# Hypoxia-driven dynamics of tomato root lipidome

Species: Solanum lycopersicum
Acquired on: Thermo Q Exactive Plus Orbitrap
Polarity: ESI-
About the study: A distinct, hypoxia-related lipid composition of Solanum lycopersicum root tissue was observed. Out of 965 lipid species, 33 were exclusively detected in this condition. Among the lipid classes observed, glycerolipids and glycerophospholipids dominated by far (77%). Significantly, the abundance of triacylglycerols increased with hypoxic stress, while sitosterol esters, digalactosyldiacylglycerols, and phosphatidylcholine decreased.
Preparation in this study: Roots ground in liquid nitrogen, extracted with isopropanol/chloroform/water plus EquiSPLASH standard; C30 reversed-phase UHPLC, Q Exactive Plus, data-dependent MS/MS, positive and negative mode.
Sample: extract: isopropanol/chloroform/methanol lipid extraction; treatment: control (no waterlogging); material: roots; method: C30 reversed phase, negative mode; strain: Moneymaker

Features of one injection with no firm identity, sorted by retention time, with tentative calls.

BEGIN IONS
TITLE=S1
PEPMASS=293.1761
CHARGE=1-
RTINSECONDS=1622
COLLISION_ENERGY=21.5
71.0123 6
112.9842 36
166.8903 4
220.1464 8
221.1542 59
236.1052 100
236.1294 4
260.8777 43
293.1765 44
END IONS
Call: Ion C17H25O4-, likely [M-H]- of C17H26O4; structure open. A better scan would help confirm this.
Assigned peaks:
- 221.1542 = C14H21O2-
- 236.1052 = C13H16O4-•
- 293.1765 = C17H25O4- precursor

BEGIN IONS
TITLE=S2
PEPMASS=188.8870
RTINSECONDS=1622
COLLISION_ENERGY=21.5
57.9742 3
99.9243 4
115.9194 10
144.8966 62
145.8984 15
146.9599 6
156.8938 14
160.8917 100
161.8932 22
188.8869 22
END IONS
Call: Reads as inorganic or metal-containing ion.

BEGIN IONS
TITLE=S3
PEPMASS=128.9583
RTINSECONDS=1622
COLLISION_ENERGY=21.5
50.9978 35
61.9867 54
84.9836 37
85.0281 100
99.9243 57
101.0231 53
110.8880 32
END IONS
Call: Reads as inorganic or metal-containing ion. A better scan would help confirm this. The spectrum may be mixed.

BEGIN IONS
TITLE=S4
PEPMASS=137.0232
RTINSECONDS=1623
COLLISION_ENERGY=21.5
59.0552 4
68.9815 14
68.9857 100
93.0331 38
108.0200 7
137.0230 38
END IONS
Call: Reads as inorganic or metal-containing ion. A better scan would help confirm this.

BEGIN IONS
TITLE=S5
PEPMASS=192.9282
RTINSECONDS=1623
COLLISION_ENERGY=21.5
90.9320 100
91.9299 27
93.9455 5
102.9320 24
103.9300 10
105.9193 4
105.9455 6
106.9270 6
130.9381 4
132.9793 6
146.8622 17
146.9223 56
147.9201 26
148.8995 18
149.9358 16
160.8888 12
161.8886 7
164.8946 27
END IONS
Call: Reads as inorganic or metal-containing ion.

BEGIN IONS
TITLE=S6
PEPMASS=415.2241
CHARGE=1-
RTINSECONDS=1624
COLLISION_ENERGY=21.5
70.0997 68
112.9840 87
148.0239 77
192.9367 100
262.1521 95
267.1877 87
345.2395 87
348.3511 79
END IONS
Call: Best ion formula, uncertain: C23H31N2O5-. This ion alone may not settle the call. Much of the strong signal is not assigned to this ion.

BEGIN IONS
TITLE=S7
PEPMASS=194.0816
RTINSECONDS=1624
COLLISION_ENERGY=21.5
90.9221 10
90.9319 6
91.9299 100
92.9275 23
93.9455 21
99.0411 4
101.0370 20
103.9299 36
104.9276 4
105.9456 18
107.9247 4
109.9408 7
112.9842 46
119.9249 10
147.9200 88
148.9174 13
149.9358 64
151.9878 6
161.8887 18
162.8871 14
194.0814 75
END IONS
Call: Reads as inorganic or metal-containing ion. The spectrum may be mixed.

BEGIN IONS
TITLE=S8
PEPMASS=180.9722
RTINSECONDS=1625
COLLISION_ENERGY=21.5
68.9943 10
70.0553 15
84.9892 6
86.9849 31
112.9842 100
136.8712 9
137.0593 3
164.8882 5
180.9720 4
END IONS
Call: Reads as inorganic or metal-containing ion.
